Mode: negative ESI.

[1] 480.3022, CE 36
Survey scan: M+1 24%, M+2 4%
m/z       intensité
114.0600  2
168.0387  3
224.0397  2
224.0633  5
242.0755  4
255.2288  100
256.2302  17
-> Ion formula probably C23H47NO7P-. Some main peaks are unassigned, so the spectrum may be mixed. It comes off at 189 s.

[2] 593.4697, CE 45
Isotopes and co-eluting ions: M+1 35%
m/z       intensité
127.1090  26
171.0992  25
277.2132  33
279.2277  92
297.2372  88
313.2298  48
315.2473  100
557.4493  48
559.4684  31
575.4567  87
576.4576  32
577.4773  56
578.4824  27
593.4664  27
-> Precursor loses H2O to 575.4567, 2 H2O to 557.4493. It comes off at 190 s.

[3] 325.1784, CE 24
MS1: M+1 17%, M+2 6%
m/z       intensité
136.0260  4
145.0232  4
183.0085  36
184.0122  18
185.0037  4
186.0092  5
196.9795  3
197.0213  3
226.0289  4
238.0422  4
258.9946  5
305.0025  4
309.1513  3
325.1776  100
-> Ion formula probably C21H25O3-. It comes off at 194 s.

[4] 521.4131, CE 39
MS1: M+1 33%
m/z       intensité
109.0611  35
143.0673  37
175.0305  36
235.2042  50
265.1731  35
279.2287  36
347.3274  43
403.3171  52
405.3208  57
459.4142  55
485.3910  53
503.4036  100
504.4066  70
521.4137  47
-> Precursor loses H2O to 503.4036, 2 H2O to 485.3910. It comes off at 195 s.

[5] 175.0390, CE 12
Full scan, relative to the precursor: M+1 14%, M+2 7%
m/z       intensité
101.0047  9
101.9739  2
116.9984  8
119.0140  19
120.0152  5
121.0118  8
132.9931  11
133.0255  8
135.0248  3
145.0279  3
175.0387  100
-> Ion formula C10H7O3-; adduct and structure open. A better scan would help confirm this. It comes off at 196 s.

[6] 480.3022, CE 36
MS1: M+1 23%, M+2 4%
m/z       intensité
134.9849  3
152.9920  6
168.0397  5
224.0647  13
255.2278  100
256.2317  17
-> Ion formula probably C23H47NO7P-. Some main peaks are unassigned, so the spectrum may be mixed. It comes off at 199 s.

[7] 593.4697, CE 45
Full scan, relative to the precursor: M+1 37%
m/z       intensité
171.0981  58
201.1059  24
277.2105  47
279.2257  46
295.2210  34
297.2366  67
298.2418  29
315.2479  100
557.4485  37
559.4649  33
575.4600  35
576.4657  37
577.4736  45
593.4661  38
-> Precursor loses H2O to 575.4600, 2 H2O to 557.4485. It comes off at 200 s.

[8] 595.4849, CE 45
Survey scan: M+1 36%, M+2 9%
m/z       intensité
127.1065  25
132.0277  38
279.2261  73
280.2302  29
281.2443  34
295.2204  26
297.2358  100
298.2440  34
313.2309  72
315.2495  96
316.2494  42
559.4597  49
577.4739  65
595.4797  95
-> Precursor loses H2O to 577.4739. It comes off at 201 s.

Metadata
Organism or sample type: Homo sapiens
MS platform: Agilent 6550 QTOF
Preparation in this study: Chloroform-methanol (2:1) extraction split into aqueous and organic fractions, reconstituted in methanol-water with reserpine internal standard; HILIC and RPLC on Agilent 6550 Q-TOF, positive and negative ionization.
This injection: method: HILIC negative mode; material: follicular fluid; fertility status: Control; sample source: Follicular fluid
Data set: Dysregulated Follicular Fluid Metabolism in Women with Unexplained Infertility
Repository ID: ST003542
